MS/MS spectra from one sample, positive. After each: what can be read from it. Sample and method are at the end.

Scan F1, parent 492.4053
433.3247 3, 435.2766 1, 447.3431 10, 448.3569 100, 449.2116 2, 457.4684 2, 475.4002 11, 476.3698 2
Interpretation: Candidate ion formulas, none certain: C30H54NO4+, score 0.56. The first would be C30H53NO4 as [M+H]+. tR 79.5 min.

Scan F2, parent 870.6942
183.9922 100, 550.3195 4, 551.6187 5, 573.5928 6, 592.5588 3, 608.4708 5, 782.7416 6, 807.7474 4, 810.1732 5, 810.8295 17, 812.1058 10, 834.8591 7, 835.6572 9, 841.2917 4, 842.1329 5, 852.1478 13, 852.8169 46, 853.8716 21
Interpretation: Tentatively the lipid PC 42:2 (C50H97NO8P, [M]+). tR 79.4 min.
Assigned peaks: 183.9922: C7H5O4P+•; 835.6572: C50H92O7P+ loss of H2O + NH3

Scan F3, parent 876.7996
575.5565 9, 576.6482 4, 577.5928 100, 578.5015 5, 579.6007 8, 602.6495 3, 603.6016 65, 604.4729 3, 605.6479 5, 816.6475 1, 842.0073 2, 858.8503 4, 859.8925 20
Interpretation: Best ion formula, uncertain: C55H106NO6+. tR 78.4 min.
Assigned peaks: 576.6482: C40H82N+; 577.5928: C39H77O2+

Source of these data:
Source: Mus musculus
MS platform: LTQ Orbitrap Velos
Study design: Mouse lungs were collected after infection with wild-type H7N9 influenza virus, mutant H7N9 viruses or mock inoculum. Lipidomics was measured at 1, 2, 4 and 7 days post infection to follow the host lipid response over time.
Sample metadata: time: 4 days; material: lung; method: lipidomics LC-MS/MS positive mode, LTQ Orbitrap Velos
Study: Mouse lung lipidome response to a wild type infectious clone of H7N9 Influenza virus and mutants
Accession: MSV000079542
